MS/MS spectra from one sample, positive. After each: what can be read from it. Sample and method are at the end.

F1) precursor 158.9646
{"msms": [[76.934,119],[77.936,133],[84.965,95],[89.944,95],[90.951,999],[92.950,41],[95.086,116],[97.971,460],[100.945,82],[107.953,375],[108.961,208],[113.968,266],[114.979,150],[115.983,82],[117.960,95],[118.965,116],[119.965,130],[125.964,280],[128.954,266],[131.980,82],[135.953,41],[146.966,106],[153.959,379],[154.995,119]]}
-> Reads as inorganic or metal-containing ion. This scan alone may not settle the call. (p = 0.62). RT = 9.7 min

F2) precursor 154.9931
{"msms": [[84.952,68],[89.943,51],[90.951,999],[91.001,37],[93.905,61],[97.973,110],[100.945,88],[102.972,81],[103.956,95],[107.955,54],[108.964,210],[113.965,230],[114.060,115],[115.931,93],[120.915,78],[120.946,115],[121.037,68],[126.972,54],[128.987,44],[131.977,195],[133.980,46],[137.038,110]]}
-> Reads as inorganic or metal-containing ion. This scan alone may not settle the call. (p = 0.71). RT = 9.7 min

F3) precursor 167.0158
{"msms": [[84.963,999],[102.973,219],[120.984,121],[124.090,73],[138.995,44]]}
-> Reads as inorganic or metal-containing ion. (p = 0.80). RT = 9.7 min

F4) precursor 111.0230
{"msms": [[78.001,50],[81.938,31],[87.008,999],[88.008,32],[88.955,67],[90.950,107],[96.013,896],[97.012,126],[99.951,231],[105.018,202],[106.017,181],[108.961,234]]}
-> No formula scored well. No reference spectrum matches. RT = 9.7 min

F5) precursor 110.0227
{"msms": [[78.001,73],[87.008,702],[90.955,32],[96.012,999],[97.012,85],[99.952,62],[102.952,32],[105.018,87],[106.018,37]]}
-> No formula scored well. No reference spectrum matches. RT = 9.7 min

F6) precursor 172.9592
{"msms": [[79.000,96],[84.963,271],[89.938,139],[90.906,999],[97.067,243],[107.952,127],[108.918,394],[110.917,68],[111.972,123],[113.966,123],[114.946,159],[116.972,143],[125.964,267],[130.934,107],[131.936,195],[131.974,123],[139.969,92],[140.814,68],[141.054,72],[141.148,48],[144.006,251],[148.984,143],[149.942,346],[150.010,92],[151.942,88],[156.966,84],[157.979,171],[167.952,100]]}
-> Reads as inorganic or metal-containing ion. This scan alone may not settle the call. (p = 0.78). RT = 9.8 min

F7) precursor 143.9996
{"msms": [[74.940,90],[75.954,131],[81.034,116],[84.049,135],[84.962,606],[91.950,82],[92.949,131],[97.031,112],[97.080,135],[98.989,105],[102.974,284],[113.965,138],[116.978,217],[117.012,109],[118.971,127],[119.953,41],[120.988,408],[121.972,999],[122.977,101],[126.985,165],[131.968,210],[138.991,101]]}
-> Reads as inorganic or metal-containing ion. This scan alone may not settle the call. (p = 0.62). RT = 9.8 min

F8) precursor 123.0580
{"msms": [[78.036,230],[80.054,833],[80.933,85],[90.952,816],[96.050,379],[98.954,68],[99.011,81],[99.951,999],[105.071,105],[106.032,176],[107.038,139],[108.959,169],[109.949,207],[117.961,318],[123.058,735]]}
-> Losses from the precursor: NH3 to 106.032, CH3NO to 78.036. No formula scored well. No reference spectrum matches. RT = 9.8 min

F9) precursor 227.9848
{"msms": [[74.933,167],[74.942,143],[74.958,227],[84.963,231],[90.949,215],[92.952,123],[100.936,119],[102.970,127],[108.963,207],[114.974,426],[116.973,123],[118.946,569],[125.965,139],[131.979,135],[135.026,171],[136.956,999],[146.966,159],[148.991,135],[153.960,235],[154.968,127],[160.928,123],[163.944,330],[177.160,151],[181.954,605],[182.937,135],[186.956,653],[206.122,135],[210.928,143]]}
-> Reads as inorganic or metal-containing ion. This scan alone may not settle the call. (p = 0.70). RT = 9.9 min

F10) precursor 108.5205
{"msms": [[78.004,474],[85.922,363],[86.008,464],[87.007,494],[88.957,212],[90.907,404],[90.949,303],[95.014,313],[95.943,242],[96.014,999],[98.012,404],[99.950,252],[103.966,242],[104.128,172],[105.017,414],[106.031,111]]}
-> No formula scored well. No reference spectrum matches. RT = 9.9 min

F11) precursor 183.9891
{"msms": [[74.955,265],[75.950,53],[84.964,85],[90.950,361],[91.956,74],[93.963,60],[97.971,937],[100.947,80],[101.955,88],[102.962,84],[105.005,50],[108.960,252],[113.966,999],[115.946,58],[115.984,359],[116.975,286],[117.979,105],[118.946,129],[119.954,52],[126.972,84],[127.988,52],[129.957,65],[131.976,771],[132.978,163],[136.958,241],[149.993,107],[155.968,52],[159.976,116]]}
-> Reads as inorganic or metal-containing ion. (p = 0.80). RT = 9.9 min

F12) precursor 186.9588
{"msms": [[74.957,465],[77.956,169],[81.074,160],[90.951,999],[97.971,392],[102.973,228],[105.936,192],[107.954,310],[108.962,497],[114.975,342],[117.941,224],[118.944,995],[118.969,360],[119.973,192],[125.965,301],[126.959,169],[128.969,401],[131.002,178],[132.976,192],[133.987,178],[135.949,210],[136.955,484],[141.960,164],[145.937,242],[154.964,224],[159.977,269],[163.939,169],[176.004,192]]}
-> Reads as inorganic or metal-containing ion. This scan alone may not settle the call. (p = 0.76). RT = 10.0 min

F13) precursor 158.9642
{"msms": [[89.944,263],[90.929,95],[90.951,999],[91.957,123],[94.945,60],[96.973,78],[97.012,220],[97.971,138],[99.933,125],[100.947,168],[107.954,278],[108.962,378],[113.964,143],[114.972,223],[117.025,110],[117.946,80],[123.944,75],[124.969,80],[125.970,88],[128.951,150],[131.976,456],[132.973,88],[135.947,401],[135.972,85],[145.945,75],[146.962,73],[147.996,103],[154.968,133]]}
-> Reads as inorganic or metal-containing ion. This scan alone may not settle the call. (p = 0.78). RT = 10.1 min

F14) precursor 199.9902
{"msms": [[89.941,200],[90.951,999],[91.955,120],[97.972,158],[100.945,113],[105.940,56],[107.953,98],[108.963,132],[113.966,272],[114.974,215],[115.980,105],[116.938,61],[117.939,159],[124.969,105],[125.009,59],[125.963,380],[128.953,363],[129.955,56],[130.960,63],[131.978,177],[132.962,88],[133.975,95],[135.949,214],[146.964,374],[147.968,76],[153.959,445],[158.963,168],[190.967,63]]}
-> Reads as inorganic or metal-containing ion. This scan alone may not settle the call. (p = 0.78). RT = 10.2 min

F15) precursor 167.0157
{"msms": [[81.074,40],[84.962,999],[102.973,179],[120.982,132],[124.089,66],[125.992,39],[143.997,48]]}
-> Reads as inorganic or metal-containing ion. (p = 0.80). RT = 10.2 min

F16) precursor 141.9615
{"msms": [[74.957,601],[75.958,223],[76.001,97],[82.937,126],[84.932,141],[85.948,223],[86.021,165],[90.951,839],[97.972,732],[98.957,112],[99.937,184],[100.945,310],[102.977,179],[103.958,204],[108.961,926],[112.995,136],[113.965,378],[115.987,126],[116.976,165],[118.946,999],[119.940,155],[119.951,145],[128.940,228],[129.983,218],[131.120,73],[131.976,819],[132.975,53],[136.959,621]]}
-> Reads as inorganic or metal-containing ion. (p = 0.80). RT = 10.2 min

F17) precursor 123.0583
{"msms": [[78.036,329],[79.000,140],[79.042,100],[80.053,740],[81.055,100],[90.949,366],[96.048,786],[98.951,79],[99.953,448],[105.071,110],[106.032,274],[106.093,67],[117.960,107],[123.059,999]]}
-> Losses from the precursor: NH3 to 106.032, HCN to 96.048, HNCO to 80.053, CH3NO to 78.036. No formula scored well. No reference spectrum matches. RT = 10.3 min

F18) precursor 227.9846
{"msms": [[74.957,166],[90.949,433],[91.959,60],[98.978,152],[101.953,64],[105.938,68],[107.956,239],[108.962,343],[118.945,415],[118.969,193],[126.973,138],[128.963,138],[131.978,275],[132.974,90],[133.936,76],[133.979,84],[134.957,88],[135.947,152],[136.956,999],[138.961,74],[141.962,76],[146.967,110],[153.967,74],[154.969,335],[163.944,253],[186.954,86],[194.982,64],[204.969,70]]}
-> Reads as inorganic or metal-containing ion. This scan alone may not settle the call. (p = 0.75). RT = 10.5 min

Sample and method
Source: Mus musculus
MS platform: maXis
Material: ear tissue
Project: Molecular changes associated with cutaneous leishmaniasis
Keywords: Leishmania major, cutaneous leishmaniasis, footpads, cell culture, parasite
